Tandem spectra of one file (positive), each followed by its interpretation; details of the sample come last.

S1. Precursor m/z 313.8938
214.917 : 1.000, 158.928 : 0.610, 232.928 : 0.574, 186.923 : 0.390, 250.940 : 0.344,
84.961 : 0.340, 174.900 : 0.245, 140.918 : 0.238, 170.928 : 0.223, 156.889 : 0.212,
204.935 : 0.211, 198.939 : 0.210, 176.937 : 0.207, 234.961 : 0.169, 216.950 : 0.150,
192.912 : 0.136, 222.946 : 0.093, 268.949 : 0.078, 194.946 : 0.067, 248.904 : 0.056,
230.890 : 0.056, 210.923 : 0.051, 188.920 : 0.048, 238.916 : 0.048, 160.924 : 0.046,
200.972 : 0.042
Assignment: Reads as inorganic or metal-containing ion. Estimated probability 0.80. Elutes at 0.2 min.

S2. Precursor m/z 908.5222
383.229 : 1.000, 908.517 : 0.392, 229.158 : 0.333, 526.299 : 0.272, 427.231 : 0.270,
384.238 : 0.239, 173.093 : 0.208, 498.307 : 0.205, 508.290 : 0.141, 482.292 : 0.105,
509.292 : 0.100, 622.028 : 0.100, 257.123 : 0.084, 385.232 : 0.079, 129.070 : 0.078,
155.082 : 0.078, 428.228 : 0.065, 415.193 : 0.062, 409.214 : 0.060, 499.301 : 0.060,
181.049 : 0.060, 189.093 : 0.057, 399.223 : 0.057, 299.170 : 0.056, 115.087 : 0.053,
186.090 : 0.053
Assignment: Fragments with one fitting formula: 173.093 C7H13N2O3+, 155.082 C7H11N2O2+, 129.070 C10H9+, 115.087 C5H11N2O+. No confident formula. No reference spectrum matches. Elutes at 3.6 min.

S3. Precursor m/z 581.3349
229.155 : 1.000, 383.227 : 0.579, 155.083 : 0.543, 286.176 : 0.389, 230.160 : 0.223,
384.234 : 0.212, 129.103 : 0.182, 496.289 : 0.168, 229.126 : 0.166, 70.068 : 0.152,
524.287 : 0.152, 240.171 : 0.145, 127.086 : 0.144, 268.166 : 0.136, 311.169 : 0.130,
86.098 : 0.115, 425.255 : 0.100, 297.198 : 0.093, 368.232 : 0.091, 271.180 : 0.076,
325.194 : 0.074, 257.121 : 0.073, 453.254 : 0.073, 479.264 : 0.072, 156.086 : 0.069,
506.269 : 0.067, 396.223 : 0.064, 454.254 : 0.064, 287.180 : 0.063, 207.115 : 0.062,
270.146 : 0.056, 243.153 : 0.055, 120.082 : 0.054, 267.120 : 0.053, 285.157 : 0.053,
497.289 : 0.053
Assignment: Fragments with one fitting formula: 155.083 C7H11N2O2+, 129.103 C6H13N2O+. No confident formula. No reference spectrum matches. Elutes at 3.8 min.

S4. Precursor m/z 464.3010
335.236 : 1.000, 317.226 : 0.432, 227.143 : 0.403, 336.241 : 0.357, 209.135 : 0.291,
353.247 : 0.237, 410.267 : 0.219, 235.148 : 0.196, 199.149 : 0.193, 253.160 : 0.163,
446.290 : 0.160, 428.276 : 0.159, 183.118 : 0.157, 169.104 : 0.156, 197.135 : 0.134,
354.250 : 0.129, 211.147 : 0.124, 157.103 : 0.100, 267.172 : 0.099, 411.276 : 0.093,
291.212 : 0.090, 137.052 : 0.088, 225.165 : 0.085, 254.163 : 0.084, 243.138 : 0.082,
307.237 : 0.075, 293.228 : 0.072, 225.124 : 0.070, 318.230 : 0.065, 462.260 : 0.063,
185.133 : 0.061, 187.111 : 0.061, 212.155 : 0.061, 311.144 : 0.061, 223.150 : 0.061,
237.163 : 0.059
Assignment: Tentative composition C26H42NO6+. This spectrum alone may not be enough to confirm it. Elutes at 4.4 min.

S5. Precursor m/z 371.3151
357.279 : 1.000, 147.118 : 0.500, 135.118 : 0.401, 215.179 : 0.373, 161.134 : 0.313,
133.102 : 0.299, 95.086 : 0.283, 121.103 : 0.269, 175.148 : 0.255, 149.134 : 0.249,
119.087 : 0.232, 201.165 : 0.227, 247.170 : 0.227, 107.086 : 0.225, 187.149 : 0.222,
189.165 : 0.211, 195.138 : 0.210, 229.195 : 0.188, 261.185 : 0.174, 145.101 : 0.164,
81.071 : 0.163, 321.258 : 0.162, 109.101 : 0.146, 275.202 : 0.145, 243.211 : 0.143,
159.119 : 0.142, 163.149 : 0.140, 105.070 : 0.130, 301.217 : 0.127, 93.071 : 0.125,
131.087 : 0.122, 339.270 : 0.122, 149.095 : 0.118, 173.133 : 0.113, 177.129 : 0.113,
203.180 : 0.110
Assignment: Tentative composition C22H43O4+. Estimated probability 0.54. Elutes at 5.9 min.
Fragment ions: 203.180: C15H23+; 201.165: C15H21+; 195.138: C12H19O2+; 189.165: C14H21+; 187.149: C14H19+; 175.148: C13H19+; 173.133: C13H17+; 163.149: C12H19+; 161.134: C12H17+; 149.134: C11H17+; 147.118: C11H15+; 145.101: C11H13+; 135.118: C10H15+; 133.102: C10H13+; 121.103: C9H13+; 119.087: C9H11+; 109.101: C8H13+; 107.086: C8H11+; 105.070: C8H9+; 95.086: C7H11+; 93.071: C7H9+; 81.071: C6H9+

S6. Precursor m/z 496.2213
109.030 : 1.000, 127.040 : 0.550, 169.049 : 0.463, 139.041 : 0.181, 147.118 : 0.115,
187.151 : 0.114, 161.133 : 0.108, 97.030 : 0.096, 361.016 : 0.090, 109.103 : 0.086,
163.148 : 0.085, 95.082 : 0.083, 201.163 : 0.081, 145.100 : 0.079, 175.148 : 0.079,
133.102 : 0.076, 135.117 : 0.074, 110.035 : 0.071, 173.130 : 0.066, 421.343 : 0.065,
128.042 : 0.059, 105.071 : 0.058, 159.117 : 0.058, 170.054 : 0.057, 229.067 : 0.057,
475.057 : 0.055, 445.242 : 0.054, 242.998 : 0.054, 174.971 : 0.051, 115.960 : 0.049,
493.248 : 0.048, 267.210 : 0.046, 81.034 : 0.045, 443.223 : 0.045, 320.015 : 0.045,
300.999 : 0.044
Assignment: Tentative composition C21H38NO10S+. Estimated probability 0.56. Elutes at 6.6 min.
Ranked candidates for C21H34O10S [M+NH4]+: 0.37 CCCCSCCCOC1OC(COC(C)=O)C(OC(C)=O)C(OC(C)=O)C1OC(C)=O; 0.63 none of these
Fragment ions: 242.998: C9H7O6S+; 229.067: C17H9O+; 175.148: C13H19+; 163.148: C12H19+; 161.133: C12H17+; 159.117: C12H15+; 147.118: C11H15+; 135.117: C10H15+; 133.102: C10H13+; 127.040: C6H7O3+; 109.030: C6H5O2+; 81.034: C5H5O+

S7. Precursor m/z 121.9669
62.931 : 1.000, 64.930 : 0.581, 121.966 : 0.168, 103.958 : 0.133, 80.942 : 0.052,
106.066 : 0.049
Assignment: Reads as inorganic or metal-containing ion. Estimated probability 0.80. Elutes at 11.4 min.

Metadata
Species: Acinonyx jubatus
MS platform: maXis
This injection: treatment: diet transition phase 3; extract: 50% methanol; method: C18 UHPLC, maXis Q-TOF, positive mode; material: feces
Study: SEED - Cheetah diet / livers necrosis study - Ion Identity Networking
